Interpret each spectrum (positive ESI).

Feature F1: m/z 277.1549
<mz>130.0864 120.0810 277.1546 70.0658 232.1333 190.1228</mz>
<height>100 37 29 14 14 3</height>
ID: C15H21N2O3+; most likely C15H20N2O3 as [M+H]+. No structure assigned. RT 4.4 min.
Peak formulas, by exact mass: 277.1546 precursor; 232.1333 C14H18NO2+ (CH3NO lost); 130.0864 C6H12NO2+; 120.0810 C8H10N+; 70.0658 C4H8N+

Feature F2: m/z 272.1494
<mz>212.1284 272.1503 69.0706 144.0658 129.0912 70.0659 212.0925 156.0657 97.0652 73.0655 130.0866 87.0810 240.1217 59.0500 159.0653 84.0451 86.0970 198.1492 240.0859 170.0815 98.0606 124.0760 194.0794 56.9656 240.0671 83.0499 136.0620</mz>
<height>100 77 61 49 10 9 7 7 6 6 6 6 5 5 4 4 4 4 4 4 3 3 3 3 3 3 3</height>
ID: C13H22NO5+; most likely C13H21NO5 as [M+H]+. No structure assigned. RT 4.3 min.
Peak formulas, by exact mass: 272.1503 precursor; 212.1284 C11H18NO3+ (C2H4O2 lost); 212.0925 C10H14NO4+ (C3H8O lost); 198.1492 C11H20NO2+ (C2H2O3 lost); 159.0653 C7H11O4+; 156.0657 C7H10NO3+; 144.0658 C6H10NO3+; 130.0866 C6H12NO2+; 129.0912 C7H13O2+; 97.0652 C6H9O+; 87.0810 C5H11O+; 86.0970 C5H12N+; 84.0451 C4H6NO+; 73.0655 C4H9O+; 70.0659 C4H8N+; 69.0706 C5H9+; 59.0500 C3H7O+

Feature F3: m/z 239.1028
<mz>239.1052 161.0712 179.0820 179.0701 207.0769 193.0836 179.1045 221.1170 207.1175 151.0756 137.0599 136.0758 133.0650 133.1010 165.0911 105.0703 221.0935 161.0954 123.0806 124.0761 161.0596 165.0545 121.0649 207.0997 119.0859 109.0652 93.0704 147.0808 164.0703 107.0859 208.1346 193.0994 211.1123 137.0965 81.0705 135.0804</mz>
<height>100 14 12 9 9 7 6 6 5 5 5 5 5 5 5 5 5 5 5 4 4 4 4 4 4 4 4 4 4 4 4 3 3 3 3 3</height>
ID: Precursor loses H2O to 221.0935, CH4O to 207.0769, C2H4O2 to 179.0820, C2H5NO2 to 164.0703. By mass alone: 137.0965 C9H13O+, 136.0758 C8H10NO+, 135.0804 C9H11O+, 124.0761 C7H10NO+, 123.0806 C8H11O+, 121.0649 C8H9O+, 119.0859 C9H11+, 109.0652 C7H9O+, 107.0859 C8H11+, 105.0703 C8H9+, 93.0704 C7H9+, 81.0705 C6H9+. Commonly read as 136.0758 (tyrosine immonium), though other structures fit. RT 4.3 min.

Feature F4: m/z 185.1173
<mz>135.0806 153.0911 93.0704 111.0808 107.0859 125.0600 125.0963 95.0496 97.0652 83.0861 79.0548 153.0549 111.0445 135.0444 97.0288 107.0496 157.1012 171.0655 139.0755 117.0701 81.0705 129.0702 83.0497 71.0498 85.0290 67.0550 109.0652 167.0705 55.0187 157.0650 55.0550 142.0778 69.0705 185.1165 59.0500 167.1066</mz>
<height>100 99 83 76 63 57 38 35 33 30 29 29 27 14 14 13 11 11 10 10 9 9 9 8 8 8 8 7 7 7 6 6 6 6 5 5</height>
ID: A weak lead: FA 9:2;O methyl ester, C10H16O3, [M+H]+. RT 4.4 min.
Peak formulas, by exact mass: 185.1165 precursor; 167.1066 C10H15O2+ (H2O lost); 153.0911 C9H13O2+ (CH4O lost); 139.0755 C8H11O2+ (C2H6O lost); 135.0806 C9H11O+ (CH6O2 lost); 125.0963 C8H13O+ (C2H4O2 lost); 125.0600 C7H9O2+ (C3H8O lost); 117.0701 C9H9+ (CH8O3 lost); 111.0808 C7H11O+ (C3H6O2 lost); 111.0445 C6H7O2+ (C4H10O lost); 109.0652 C7H9O+ (C3H8O2 lost); 107.0859 C8H11+ (C2H6O3 lost); 107.0496 C7H7O+ (C3H10O2 lost); 97.0652 C6H9O+ (C4H8O2 lost); 97.0288 C5H5O2+ (C5H12O lost); 95.0496 C6H7O+ (C4H10O2 lost); 93.0704 C7H9+ (C3H8O3 lost); 85.0290 C4H5O2+; 83.0861 C6H11+; 83.0497 C5H7O+; 81.0705 C6H9+; 79.0548 C6H7+; 71.0498 C4H7O+; 69.0705 C5H9+; 67.0550 C5H7+; 59.0500 C3H7O+; 55.0550 C4H7+; 55.0187 C3H3O+

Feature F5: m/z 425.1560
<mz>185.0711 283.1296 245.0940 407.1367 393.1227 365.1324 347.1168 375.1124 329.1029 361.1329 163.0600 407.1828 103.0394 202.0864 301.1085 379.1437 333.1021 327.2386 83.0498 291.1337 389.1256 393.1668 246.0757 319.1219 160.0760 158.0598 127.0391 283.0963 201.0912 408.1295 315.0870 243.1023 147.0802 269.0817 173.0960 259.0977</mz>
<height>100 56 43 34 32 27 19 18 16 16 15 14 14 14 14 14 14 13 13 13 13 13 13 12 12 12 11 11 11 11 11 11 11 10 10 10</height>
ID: Precursor loses NH3 to 408.1295, C6H12O6 to 245.0940. By mass alone: 127.0391 C6H7O3+, 103.0394 C4H7O3+, 83.0498 C5H7O+. RT 4.3 min.

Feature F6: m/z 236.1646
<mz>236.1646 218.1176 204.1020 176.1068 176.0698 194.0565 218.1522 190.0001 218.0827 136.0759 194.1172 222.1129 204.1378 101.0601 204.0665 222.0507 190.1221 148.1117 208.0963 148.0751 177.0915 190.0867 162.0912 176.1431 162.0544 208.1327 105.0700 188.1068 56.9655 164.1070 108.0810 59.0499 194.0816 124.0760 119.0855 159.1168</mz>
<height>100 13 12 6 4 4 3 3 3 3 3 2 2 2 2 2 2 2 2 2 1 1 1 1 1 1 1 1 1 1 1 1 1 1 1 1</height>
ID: C14H22NO2+; most likely C14H21NO2 as [M+H]+. No structure assigned. RT 4.3 min.

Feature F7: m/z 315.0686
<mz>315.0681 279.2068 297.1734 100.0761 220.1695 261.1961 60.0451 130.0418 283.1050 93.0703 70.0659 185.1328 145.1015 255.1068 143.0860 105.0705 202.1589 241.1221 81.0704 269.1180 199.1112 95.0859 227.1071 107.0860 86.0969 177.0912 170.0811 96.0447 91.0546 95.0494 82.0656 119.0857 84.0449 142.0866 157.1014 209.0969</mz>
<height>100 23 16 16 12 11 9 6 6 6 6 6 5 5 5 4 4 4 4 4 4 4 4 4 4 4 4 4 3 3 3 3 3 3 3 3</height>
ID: By mass alone: 157.1014 C12H13+, 145.1015 C11H13+, 143.0860 C11H11+, 119.0857 C9H11+, 107.0860 C8H11+, 105.0705 C8H9+, 100.0761 C5H10NO+, 96.0447 C5H6NO+, 95.0859 C7H11+, 95.0494 C6H7O+, 93.0703 C7H9+, 91.0546 C7H7+, 86.0969 C5H12N+, 84.0449 C4H6NO+, 82.0656 C5H8N+, 81.0704 C6H9+, 60.0451 C2H6NO+. Commonly read as 91.0546 (benzyl or tropylium), 86.0969 (leucine or isoleucine immonium), though other structures fit. RT 4.4 min.

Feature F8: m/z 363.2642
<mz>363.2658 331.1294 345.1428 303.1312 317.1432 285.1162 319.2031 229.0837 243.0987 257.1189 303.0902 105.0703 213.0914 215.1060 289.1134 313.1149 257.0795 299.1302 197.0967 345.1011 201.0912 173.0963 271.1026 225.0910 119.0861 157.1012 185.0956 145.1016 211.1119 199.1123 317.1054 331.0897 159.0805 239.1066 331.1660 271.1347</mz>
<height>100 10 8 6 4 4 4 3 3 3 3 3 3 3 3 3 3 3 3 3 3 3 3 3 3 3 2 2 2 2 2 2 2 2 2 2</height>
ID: By mass alone: 173.0963 C12H13O+, 159.0805 C11H11O+, 157.1012 C12H13+, 145.1016 C11H13+, 119.0861 C9H11+, 105.0703 C8H9+. RT 4.3 min.

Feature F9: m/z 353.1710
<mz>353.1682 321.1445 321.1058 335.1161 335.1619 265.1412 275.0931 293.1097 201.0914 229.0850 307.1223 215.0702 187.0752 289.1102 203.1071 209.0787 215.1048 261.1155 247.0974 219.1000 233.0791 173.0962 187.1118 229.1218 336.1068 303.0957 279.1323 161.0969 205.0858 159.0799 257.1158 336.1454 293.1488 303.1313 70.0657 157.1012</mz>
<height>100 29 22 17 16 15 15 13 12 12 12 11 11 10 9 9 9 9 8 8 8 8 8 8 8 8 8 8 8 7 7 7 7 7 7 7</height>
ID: Precursor loses NH3 to 336.1454, H2O to 335.1619, CH4O to 321.1445. By mass alone: 173.0962 C12H13O+, 157.1012 C12H13+, 70.0657 C4H8N+. Commonly read as 70.0657 (proline immonium), though other structures fit. RT 4.2 min.

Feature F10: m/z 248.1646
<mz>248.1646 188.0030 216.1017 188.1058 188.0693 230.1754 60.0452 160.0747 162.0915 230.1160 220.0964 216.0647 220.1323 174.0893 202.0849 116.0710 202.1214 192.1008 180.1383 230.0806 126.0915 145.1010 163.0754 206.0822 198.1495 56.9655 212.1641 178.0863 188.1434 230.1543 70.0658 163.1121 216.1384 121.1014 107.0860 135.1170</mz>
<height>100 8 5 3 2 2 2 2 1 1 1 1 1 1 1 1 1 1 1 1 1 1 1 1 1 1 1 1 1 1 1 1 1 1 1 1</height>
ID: The ion is C15H22NO2+. RT 4.4 min.

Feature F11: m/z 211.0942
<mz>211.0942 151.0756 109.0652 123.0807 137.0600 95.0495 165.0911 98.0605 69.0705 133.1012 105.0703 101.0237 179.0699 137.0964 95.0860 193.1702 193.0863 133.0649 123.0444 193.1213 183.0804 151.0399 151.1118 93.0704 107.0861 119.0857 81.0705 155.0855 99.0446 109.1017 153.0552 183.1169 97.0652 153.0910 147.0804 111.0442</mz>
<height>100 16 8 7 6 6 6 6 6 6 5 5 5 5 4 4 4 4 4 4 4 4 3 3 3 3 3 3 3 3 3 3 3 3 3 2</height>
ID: Best ion formula, uncertain: C9H16NaO4+. This spectrum alone may not be enough to confirm it. RT 4.4 min.
Peak formulas, by exact mass: 211.0942 precursor; 153.0910 C9H13O2+ (H3NaO2 lost); 151.0756 C9H11O2+ (H5NaO2 lost); 137.0964 C9H13O+ (H3NaO3 lost); 137.0600 C8H9O2+ (CH7NaO2 lost); 133.0649 C9H9O+ (H7NaO3 lost); 123.0807 C8H11O+ (CH5NaO3 lost); 123.0444 C7H7O2+ (C2H9NaO2 lost); 119.0857 C9H11+ (H5NaO4 lost); 111.0442 C6H7O2+; 109.1017 C8H13+; 109.0652 C7H9O+; 107.0861 C8H11+; 105.0703 C8H9+; 101.0237 C4H5O3+; 99.0446 C5H7O2+; 97.0652 C6H9O+; 95.0860 C7H11+; 95.0495 C6H7O+; 93.0704 C7H9+; 81.0705 C6H9+; 69.0705 C5H9+

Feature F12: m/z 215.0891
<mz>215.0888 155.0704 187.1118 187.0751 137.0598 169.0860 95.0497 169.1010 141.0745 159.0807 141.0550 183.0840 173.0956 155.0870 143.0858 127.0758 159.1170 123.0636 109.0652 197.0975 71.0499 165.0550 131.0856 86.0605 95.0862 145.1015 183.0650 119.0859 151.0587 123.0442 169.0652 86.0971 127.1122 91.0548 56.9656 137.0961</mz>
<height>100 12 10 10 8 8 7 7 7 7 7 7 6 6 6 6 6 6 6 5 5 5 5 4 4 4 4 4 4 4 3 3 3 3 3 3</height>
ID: By mass alone: 143.0858 C11H11+, 141.0550 C7H9O3+, 131.0856 C10H11+, 91.0548 C7H7+, 86.0605 C4H8NO+, 71.0499 C4H7O+. Commonly read as 91.0548 (benzyl or tropylium), though other structures fit. RT 4.2 min.

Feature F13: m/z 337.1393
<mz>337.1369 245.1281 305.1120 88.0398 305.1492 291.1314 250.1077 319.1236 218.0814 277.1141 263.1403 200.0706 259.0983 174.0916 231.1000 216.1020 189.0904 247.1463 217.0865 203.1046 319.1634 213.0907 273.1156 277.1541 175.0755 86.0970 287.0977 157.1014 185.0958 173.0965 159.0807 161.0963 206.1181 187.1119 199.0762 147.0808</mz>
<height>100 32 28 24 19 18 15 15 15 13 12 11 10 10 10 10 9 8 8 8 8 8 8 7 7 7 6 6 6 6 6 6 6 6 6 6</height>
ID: Reads as metal adduct ion. RT 4.4 min.

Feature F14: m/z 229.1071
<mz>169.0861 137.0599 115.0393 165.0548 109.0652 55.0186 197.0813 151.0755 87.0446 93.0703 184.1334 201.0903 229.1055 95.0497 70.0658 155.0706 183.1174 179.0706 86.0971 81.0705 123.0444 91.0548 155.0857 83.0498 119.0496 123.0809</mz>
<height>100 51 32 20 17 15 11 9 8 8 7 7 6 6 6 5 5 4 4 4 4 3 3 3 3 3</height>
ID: C11H17O5+; most likely C11H16O5 as [M+H]+. No structure assigned. RT 4.3 min.
Peak formulas, by exact mass: 229.1055 precursor; 197.0813 C10H13O4+ (CH4O lost); 179.0706 C10H11O3+ (CH6O2 lost); 169.0861 C9H13O3+ (C2H4O2 lost); 165.0548 C9H9O3+ (C2H8O2 lost); 155.0706 C8H11O3+ (C3H6O2 lost); 151.0755 C9H11O2+ (C2H6O3 lost); 137.0599 C8H9O2+ (C3H8O3 lost); 115.0393 C5H7O3+; 109.0652 C7H9O+; 95.0497 C6H7O+; 93.0703 C7H9+; 87.0446 C4H7O2+; 55.0186 C3H3O+

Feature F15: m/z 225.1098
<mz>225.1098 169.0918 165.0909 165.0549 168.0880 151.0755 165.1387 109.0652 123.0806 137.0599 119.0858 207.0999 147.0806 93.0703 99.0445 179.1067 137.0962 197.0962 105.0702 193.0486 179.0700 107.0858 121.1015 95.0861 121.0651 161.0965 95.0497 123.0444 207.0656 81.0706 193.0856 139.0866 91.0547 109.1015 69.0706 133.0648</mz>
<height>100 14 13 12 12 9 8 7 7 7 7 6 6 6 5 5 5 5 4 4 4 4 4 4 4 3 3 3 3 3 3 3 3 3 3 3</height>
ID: Precursor loses H2O to 207.0999. By mass alone: 109.1015 C8H13+, 99.0445 C5H7O2+, 95.0861 C7H11+, 81.0706 C6H9+, 69.0706 C5H9+. RT 4.4 min.

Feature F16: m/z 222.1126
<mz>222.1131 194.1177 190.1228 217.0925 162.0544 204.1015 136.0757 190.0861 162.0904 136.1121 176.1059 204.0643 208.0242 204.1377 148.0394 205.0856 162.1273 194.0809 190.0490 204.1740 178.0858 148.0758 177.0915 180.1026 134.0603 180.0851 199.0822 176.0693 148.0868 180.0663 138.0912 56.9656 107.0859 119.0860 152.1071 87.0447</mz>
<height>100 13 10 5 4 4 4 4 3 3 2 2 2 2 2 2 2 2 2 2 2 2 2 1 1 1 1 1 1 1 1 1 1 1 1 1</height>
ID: The ion is C12H16NO3+. Another ion of the same compound would help confirm this. RT 4.2 min.

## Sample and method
Source given for the study: dissolved organic matter
Instrument: Q Exactive Plus
Study design: An interlaboratory study of dissolved organic matter (DOM) analysed by LC-MS/MS. Sample types appear to include a DOM extract (A), dilutions or mixtures with M (A5M, A15M, A45M), M alone, and a solid-phase extraction blank. Triplicate injections per sample.
Preparation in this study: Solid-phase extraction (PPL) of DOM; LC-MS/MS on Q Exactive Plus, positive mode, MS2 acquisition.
Material: dissolved organic matter, PPL extract
Title: NIOZ data for DOM interlaboratory study
Tags: NIOZ DOM interlaboratory study data
Repository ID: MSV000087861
